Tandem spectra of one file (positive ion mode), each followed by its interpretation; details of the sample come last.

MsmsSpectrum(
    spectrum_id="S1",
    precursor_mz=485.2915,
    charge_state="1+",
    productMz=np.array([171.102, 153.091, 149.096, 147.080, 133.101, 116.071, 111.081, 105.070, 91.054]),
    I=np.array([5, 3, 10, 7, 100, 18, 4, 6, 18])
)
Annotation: [M+H]+ of C29H40O6, probably CCCc1ccc(C2OC(C(O)CO)C3OC(c4ccc(CCC)cc4)OC(CCC)C3O2)cc1. (p = 0.72). tR 5.6 min.
Ranked candidates for C29H40O6 [M+H]+: CCCc1ccc(C2OC(C(O)CO)C3OC(c4ccc(CCC)cc4)OC(CCC)C3O2)cc1, p=0.72; something else, p=0.28
Peak assignments: 91.054 C7H7+ benzyl/tropylium; 105.070 C8H9+; 111.081 C7H11O+; 133.101 C10H13+; 147.080 C10H11O+; 149.096 C10H13O+; 171.102 C9H15O3+

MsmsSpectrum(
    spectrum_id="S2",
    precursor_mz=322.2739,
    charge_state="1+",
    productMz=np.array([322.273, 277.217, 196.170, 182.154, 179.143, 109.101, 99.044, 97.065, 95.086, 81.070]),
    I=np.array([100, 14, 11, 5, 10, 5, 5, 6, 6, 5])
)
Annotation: Ion formula probably C20H36NO2+. This ion alone may not settle the call. (p = 0.54). tR 5.6 min.
Peak assignments: 81.070 C6H9+; 95.086 C7H11+; 97.065 C6H9O+; 99.044 C5H7O2+; 109.101 C8H13+; 179.143 C12H19O+; 182.154 C11H20NO+; 196.170 C12H22NO+; 277.217 C18H29O2+; 322.273 C20H36NO2+ precursor

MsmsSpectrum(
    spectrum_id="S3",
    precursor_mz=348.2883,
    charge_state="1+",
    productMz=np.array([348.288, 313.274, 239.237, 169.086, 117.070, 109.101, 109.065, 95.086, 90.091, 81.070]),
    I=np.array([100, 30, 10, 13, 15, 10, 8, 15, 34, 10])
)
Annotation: Ion formula probably C20H39NNaO2+. This ion alone may not settle the call. (p = 0.68). tR 5.7 min.
Peak assignments: 81.070 C6H9+; 90.091 C4H12NO+; 95.086 C7H11+; 109.065 C7H9O+; 109.101 C8H13+; 117.070 C9H9+; 239.237 C16H31O+; 348.288 C20H39NNaO2+ precursor

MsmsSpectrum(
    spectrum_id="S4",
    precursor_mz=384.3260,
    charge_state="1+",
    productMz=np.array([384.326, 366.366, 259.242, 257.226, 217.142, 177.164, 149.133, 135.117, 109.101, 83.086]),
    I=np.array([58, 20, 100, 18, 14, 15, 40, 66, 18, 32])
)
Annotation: Ion formula probably C26H42NO+. (p = 0.84). tR 5.7 min.
Peak assignments: 83.086 C6H11+; 109.101 C8H13+; 135.117 C10H15+; 149.133 C11H17+; 177.164 C13H21+; 257.226 C19H29+; 259.242 C19H31+; 384.326 C26H42NO+ precursor

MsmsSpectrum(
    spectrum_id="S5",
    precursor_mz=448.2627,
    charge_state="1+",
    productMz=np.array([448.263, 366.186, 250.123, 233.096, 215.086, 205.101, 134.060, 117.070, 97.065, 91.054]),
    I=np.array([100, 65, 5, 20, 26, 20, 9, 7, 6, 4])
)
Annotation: By mass alone: 117.070 C9H9+, 97.065 C6H9O+, 91.054 C7H7+. Formula candidates: C24H38N3O3S+ 0.34. tR 5.7 min.

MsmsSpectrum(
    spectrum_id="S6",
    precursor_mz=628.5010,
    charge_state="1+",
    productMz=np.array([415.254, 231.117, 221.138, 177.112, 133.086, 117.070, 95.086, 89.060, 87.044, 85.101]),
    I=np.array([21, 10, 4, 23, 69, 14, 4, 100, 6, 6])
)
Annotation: Tentatively CCCCCCCCCCCCCCOCCOCCOCCOCCOCCOCCOCCOCCOCCO or a related isomer (C32H66O10, [M+NH4]+). (p = 0.62). tR 5.7 min.
Ranked candidates for C32H66O10 [M+NH4]+: CCCCCCCCCCCCCCOCCOCCOCCOCCOCCOCCOCCOCCOCCO, p=0.62; something else, p=0.38
Peak assignments: 85.101 C6H13+; 87.044 C4H7O2+; 89.060 C4H9O2+; 117.070 C9H9+; 133.086 C6H13O3+; 177.112 C8H17O4+; 221.138 C10H21O5+; 415.254 C18H39O10+

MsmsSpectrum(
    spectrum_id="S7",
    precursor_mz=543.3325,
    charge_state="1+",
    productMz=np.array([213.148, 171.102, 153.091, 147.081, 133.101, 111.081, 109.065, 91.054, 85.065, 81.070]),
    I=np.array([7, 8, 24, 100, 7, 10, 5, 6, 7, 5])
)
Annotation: Formula candidates: C32H47O7+ 0.78. The first would be C32H46O7 as [M+H]+. Assuming C32H47O7+: fragment formulas: 213.148 C12H21O3+, 171.102 C9H15O3+, 153.091 C9H13O2+, 147.081 C10H11O+, 133.101 C10H13+, 111.081 C7H11O+, 109.065 C7H9O+, 91.054 C7H7+, 85.065 C5H9O+, 81.070 C6H9+. tR 5.7 min.

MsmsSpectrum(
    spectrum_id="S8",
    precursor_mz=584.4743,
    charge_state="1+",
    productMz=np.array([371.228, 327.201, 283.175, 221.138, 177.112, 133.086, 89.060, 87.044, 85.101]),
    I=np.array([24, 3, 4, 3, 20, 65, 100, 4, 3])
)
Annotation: Tentatively CCCCCCCCCCCCCCOCCOCCOCCOCCOCCOCCOCCOCCO or a related isomer (C30H62O9, [M+NH4]+). (p = 0.64). tR 5.7 min.
Ranked candidates for C30H62O9 [M+NH4]+: CCCCCCCCCCCCCCOCCOCCOCCOCCOCCOCCOCCOCCO, p=0.64; something else, p=0.36
Peak assignments: 87.044 C4H7O2+; 89.060 C4H9O2+; 133.086 C6H13O3+; 177.112 C8H17O4+; 371.228 C16H35O9+

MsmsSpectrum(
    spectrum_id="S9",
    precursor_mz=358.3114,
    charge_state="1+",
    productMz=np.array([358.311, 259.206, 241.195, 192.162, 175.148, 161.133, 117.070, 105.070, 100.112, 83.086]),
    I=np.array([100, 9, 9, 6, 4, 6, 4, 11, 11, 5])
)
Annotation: Formula candidates: C24H40NO+ 0.73. Assuming C24H40NO+: fragment formulas: 259.206 C18H27O+, 241.195 C18H25+, 175.148 C13H19+, 161.133 C12H17+, 117.070 C9H9+, 105.070 C8H9+, 100.112 C6H14N+, 83.086 C6H11+. tR 5.7 min.

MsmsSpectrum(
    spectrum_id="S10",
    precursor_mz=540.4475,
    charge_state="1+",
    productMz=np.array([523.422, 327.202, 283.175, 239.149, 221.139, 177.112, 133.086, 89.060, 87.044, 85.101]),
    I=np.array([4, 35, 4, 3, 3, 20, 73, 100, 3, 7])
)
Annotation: Tentatively CCCCCCCCCCCCCCOCCOCCOCCOCCOCCOCCOCCO or a related isomer (C28H58O8, [M+NH4]+). Likely class: Organooxygen compounds. (p = 0.60). tR 5.7 min.
Ranked candidates for C28H58O8 [M+NH4]+: CCCCCCCCCCCCCCOCCOCCOCCOCCOCCOCCOCCO, p=0.60; something else, p=0.40
Peak assignments: 85.101 C6H13+; 327.202 C14H31O8+

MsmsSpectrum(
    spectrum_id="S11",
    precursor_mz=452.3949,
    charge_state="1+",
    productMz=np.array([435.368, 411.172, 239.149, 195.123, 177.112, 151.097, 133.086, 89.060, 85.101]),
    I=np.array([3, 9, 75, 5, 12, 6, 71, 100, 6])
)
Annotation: [M+NH4]+ of C24H50O6; probably CCCCCCCCCCCCCCOCCOCCOCCOCCOCCO or a near isomer. Likely class: Organooxygen compounds. (p = 0.75). tR 5.7 min.
Ranked candidates for C24H50O6 [M+NH4]+: CCCCCCCCCCCCCCOCCOCCOCCOCCOCCO, p=0.75; something else, p=0.25
Peak assignments: 85.101 C6H13+; 151.097 C6H15O4+; 195.123 C8H19O5+; 239.149 C10H23O6+

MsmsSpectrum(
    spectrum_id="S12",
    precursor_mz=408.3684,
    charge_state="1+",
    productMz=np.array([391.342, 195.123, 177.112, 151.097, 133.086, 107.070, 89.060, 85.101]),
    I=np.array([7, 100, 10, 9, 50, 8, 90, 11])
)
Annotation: Tentatively 2-[2-[2-(2-tetradecoxyethoxy)ethoxy]ethoxy]ethanol, CCCCCCCCCCCCCCOCCOCCOCCOCCO or a related isomer (C22H46O5, [M+NH4]+). (p = 0.63). tR 5.7 min.
Ranked candidates for C22H46O5 [M+NH4]+: 2-[2-[2-(2-tetradecoxyethoxy)ethoxy]ethoxy]ethanol, CCCCCCCCCCCCCCOCCOCCOCCOCCO, p=0.63; something else, p=0.37
Peak assignments: 85.101 C6H13+; 107.070 C4H11O3+; 151.097 C6H15O4+; 195.123 C8H19O5+; 391.342 C22H47O5+

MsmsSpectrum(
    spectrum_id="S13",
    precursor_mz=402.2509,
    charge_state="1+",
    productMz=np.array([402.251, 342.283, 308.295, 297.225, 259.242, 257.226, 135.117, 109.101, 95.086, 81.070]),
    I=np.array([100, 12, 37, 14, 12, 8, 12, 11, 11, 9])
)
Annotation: By mass alone: 135.117 C10H15+, 109.101 C8H13+, 95.086 C7H11+, 81.070 C6H9+. Formula candidates: C21H40NO2S2+ 0.41. tR 5.7 min.

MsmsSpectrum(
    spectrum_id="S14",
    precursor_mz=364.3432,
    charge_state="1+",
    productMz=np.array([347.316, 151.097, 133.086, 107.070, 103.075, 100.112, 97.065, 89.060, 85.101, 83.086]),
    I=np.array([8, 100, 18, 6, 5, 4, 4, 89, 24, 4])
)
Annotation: Tentatively 2-[2-(2-tetradecoxyethoxy)ethoxy]ethanol, CCCCCCCCCCCCCCOCCOCCOCCO or a related isomer (C20H42O4, [M+NH4]+). (p = 0.60). tR 5.7 min.
Ranked candidates for C20H42O4 [M+NH4]+: 2-[2-(2-tetradecoxyethoxy)ethoxy]ethanol, CCCCCCCCCCCCCCOCCOCCOCCO, p=0.60; something else, p=0.40
Peak assignments: 85.101 C6H13+; 103.075 C5H11O2+; 107.070 C4H11O3+; 151.097 C6H15O4+; 347.316 C20H43O4+

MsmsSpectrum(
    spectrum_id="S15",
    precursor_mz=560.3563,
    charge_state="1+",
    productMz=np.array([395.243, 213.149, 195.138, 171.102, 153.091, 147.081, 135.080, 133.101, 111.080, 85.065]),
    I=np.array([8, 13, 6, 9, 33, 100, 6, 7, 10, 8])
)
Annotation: By mass alone: 133.101 C10H13+, 85.065 C5H9O+. Formula candidates: C32H50NO7+ 0.36. tR 5.7 min.

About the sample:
Source: Marinobacter
MS platform: Q Exactive
Preparation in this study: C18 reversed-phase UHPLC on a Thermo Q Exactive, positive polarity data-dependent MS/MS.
Treatment: iron 3 mM
Study: Bacterial inhibitory zone exp 20190118
